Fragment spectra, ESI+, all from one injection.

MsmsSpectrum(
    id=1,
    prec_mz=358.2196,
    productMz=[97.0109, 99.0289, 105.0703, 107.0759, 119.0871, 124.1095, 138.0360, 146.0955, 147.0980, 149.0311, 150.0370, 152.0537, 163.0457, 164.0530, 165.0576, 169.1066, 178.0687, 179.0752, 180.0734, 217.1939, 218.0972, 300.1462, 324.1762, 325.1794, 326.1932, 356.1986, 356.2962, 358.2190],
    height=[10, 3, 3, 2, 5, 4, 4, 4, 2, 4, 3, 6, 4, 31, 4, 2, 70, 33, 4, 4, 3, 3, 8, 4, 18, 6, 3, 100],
    ion=["C5H5S+", "", "C8H9+", "", "", "", "C7H8NS+", "C10H12N+", "", "", "C8H8NS+", "C8H10NS+", "", "C9H10NS+", "", "", "C10H12NS+", "C10H13NS+•", "", "C16H25+", "", "", "C21H26NS+ (loss of CH6O)", "", "C21H28NS+ (loss of CH4O)", "", "", "C22H32NOS+ precursor"]
)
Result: Ion formula probably C22H32NOS+. Estimated probability 0.56. Observed at 505 s.
Chance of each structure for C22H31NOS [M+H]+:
  C=CCC(CCC=CC=CCCC=Cc1csc(C2CC2C)n1)OC (in silico), p=0.12
  none of these, p=0.88

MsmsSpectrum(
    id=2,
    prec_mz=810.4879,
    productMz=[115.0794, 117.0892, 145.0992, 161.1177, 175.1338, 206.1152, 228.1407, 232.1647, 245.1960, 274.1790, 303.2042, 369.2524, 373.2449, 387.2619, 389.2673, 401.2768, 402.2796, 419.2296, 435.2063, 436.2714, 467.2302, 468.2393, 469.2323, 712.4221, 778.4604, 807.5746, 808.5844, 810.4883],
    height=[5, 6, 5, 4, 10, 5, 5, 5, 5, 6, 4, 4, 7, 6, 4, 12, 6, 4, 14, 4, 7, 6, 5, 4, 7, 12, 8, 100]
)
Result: Neutral losses: CH4O to 778.4604. By mass alone: 161.1177 C8H17O3+. No confident formula. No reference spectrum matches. Observed at 517 s.

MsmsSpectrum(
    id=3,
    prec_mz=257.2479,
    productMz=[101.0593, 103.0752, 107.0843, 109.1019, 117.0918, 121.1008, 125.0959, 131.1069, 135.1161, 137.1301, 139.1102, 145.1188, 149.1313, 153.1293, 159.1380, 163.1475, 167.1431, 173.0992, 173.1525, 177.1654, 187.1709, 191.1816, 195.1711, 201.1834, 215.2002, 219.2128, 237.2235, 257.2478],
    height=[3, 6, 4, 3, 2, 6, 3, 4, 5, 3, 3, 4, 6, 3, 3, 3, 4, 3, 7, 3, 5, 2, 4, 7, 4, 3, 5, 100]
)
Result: Ion formula probably C16H33O2+. Observed at 520 s.

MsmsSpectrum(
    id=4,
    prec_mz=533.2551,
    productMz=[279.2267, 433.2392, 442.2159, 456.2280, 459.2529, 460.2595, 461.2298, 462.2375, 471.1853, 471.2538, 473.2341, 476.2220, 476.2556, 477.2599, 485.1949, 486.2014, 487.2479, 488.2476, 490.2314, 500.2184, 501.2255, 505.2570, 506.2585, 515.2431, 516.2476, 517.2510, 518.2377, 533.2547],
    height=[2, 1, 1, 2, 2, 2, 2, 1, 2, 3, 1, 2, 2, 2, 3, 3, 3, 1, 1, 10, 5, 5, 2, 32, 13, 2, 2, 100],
    ion=["", "", "C32H28NO+ (loss of CH5N3O2)", "C28H30N3O3+ (loss of C5H3N)", "C31H31N4+ (loss of C2H2O3)", "", "", "", "", "C32H31N4+ (loss of CH2O3)", "C31H29N4O+ (loss of C2H4O2)", "C32H30NO3+ (loss of CH3N3)", "", "", "C31H25N4O2+ (loss of C2H8O)", "", "C32H31N4O+ (loss of CH2O2)", "", "", "C32H28N4O2+•", "C32H29N4O2+ (loss of CH4O)", "C32H33N4O2+ (loss of CO)", "", "C33H31N4O2+ (loss of H2O)", "", "", "", "C33H33N4O3+ precursor"]
)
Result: Likely formula C33H32N4O3 ([M+H]+, ion C33H33N4O3+). Likely class: Tetrapyrroles and derivatives. Estimated probability 0.75. Observed at 521 s.

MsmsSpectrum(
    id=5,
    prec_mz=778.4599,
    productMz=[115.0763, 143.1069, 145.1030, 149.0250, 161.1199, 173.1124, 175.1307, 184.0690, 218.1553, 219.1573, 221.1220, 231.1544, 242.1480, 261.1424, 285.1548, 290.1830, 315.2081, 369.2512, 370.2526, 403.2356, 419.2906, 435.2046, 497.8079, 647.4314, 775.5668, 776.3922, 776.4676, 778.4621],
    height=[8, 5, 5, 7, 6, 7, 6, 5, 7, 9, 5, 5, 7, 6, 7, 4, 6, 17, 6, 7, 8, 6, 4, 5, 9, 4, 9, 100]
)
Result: By mass alone: 143.1069 C8H15O2+, 115.0763 C6H11O2+. No confident formula. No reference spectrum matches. Observed at 530 s.

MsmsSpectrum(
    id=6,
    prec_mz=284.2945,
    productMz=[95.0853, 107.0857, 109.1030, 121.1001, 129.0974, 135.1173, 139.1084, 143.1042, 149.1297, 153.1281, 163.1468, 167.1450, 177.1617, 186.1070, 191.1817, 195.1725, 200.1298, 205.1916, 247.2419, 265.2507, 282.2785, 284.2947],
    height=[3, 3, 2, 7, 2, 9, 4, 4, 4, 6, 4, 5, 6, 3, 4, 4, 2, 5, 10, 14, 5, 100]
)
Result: The ion is C18H38NO+. A better scan would help confirm this. Observed at 535 s.

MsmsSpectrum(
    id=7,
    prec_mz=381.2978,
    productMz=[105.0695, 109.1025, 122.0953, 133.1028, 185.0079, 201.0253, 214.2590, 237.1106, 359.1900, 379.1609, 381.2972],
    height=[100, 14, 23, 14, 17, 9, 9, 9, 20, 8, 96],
    ion=["C8H9+", "", "", "", "", "", "", "", "", "", "C21H42NaO4+ precursor"]
)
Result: A weak lead: MG 18:0, C21H42O4, [M+Na]+. Another ion of the same compound would help confirm this. Estimated probability 0.64. Observed at 540 s.

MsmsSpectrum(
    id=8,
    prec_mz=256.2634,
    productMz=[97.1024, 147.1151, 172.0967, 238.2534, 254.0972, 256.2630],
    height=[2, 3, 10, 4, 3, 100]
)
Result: Ion formula probably C16H34NO+. Observed at 547 s.

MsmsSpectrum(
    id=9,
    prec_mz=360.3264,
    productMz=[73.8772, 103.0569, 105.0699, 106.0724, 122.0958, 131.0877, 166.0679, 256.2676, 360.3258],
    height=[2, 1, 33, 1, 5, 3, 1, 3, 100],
    ion=["", "", "C8H9+", "", "C8H12N+", "", "", "", "C24H42NO+ precursor"]
)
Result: The ion is C24H42NO+. A better scan would help confirm this. Estimated probability 0.96. Observed at 569 s.

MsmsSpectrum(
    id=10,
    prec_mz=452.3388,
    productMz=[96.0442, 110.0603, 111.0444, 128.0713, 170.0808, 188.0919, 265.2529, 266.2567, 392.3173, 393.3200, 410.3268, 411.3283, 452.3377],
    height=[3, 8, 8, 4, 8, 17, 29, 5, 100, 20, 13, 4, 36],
    ion=["", "C6H8NO+", "C6H7O2+", "", "C8H12NO3+", "C8H14NO4+", "C18H33O+", "", "C24H42NO3+ (loss of C2H4O2)", "", "C24H44NO4+ (loss of C2H2O)", "", "C26H46NO5+ precursor"]
)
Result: Ion formula probably C26H46NO5+. Estimated probability 0.90. Observed at 579 s.

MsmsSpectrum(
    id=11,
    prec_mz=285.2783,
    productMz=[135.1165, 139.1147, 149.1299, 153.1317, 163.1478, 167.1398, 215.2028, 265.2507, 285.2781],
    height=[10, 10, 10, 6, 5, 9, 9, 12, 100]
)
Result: Likely formula C18H36O2 ([M+H]+, ion C18H37O2+). Observed at 581 s.

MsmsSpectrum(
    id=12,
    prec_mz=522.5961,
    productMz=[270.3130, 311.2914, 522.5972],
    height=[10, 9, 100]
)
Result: Ion formula probably C36H76N+. A better scan would help confirm this. Observed at 581 s.

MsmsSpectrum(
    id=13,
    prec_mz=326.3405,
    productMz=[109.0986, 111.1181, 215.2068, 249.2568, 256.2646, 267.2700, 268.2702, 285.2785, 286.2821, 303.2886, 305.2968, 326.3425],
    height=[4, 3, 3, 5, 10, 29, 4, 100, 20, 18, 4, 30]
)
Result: The ion is C21H44NO+. A better scan would help confirm this. Much of the strong signal is not assigned to this ion. Observed at 581 s.

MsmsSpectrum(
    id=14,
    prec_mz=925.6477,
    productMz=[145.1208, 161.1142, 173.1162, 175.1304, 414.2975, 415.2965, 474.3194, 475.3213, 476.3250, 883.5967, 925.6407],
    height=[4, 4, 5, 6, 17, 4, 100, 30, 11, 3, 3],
    ion=["", "", "C9H17O3+", "", "", "", "", "", "", "", "C52H90N2NaO10+ precursor"]
)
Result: Ion formula probably C52H90N2NaO10+. Estimated probability 0.75. Observed at 584 s.

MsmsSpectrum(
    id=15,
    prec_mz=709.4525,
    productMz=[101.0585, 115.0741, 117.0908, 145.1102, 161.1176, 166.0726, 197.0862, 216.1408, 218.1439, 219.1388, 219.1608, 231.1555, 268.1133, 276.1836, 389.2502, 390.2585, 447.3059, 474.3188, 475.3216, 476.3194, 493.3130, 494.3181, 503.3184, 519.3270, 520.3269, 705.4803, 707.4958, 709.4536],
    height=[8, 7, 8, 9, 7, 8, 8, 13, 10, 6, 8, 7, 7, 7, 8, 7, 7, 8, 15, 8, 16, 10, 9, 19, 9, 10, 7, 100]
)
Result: By mass alone: 161.1176 C8H17O3+. No confident formula. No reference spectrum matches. Observed at 586 s.

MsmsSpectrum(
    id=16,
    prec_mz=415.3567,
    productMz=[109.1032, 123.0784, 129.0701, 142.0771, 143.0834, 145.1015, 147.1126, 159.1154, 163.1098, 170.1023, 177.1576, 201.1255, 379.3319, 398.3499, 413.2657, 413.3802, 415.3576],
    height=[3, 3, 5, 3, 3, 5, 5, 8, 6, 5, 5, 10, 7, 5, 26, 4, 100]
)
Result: The ion is C28H47O2+. A better scan would help confirm this. Observed at 596 s.

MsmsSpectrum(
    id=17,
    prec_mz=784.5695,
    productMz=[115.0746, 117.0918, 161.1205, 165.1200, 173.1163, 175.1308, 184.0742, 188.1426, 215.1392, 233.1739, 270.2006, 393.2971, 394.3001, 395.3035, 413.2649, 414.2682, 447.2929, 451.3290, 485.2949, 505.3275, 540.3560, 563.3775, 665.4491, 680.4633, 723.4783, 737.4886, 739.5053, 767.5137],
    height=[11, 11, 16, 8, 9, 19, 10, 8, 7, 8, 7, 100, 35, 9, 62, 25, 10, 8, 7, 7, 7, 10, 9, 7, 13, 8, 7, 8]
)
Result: By mass alone: 117.0918 C6H13O2+. No confident formula. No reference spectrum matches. Observed at 600 s.

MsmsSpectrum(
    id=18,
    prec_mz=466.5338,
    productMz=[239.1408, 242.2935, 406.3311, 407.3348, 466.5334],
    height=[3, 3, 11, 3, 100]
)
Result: Ion formula probably C32H68N+. A better scan would help confirm this. Observed at 606 s.

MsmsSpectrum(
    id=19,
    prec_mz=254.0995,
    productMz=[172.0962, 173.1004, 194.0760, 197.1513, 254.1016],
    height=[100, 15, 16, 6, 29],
    ion=["C8H14NO3+ (loss of C2H3NaO2)", "", "", "", "C10H17NNaO5+ precursor"]
)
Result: [M+Na]+ of C10H17NO5; a weak lead is 2-[acetyl(2-acetyloxyethyl)amino]ethyl acetate, CC(=O)OCCN(CCOC(C)=O)C(C)=O or something close to it. Likely class: Carboxylic acids and derivatives. Estimated probability 0.51. Observed at 607 s.
Chance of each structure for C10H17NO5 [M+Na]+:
  2-[acetyl(2-acetyloxyethyl)amino]ethyl acetate, CC(=O)OCCN(CCOC(C)=O)C(C)=O, p=0.28
  none of these, p=0.72

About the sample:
Source: Cyanobacteria
Mass spectrometer: maXis
Data set: Cyanobacteria Plate 32 33 34
Tags: cyanobacterial extracts
Repository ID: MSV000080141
